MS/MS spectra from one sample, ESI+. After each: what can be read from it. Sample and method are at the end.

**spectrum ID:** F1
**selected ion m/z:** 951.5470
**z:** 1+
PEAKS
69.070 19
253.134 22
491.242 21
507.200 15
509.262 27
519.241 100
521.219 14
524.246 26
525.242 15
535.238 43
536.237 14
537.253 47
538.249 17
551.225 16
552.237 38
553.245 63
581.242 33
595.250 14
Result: Small ions: 69.070 C5H9+. Formula: undetermined. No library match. Elutes at 567 s.

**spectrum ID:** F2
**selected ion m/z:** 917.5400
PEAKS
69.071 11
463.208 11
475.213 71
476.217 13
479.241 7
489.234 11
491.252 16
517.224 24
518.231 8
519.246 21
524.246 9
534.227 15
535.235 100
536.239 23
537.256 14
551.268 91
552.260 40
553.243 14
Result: Small ions: 69.071 C5H9+. Formula: undetermined. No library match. Elutes at 568 s.

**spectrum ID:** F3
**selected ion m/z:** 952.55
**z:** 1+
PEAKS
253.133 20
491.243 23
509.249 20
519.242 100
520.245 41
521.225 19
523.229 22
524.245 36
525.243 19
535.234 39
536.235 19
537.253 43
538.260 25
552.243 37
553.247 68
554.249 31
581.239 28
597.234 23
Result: Formula: undetermined. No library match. Elutes at 569 s.

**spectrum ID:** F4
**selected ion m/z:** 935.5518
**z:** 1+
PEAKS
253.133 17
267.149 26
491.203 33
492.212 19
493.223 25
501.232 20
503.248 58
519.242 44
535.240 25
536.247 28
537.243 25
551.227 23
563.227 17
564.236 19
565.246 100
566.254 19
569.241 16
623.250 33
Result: Formula: undetermined. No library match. Elutes at 569 s.

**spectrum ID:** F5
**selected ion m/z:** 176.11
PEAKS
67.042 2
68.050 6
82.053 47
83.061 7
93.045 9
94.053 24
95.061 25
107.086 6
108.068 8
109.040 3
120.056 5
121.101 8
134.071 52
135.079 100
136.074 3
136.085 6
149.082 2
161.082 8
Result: Formula: undetermined. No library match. Elutes at 569 s.

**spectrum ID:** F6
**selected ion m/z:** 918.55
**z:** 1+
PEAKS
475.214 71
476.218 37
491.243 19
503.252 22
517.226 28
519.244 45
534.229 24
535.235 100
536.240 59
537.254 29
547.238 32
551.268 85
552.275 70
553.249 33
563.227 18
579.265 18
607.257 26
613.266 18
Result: Formula: undetermined. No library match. Elutes at 571 s.

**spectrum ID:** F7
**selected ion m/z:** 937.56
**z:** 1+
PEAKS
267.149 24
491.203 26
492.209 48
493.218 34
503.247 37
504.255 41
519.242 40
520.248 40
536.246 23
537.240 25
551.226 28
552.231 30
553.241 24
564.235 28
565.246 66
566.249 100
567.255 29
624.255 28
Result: Ion formula probably C55H75N4O9+. The selected precursor is its M+2 isotope peak. Estimated probability 0.64. Elutes at 571 s.

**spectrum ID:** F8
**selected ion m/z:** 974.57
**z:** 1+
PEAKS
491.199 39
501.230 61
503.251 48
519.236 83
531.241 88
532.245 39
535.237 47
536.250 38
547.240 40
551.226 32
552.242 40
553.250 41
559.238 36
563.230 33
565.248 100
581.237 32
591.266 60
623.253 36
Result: Formula: undetermined. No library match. Elutes at 574 s.

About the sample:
Sample origin: Euphorbiaceae
MS platform: Q-Exactive Plus
Preparation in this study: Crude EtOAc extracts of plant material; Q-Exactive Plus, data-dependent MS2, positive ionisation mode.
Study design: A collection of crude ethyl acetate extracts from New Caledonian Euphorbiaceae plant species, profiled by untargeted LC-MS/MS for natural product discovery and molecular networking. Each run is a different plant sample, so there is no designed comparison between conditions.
Method: Q-Exactive Plus, ddMS2, positive mode
Extract: ethyl acetate
Setting: New Caledonia
Material: plant crude extract
Data set: New Caledonian Euphorbiaceae part1
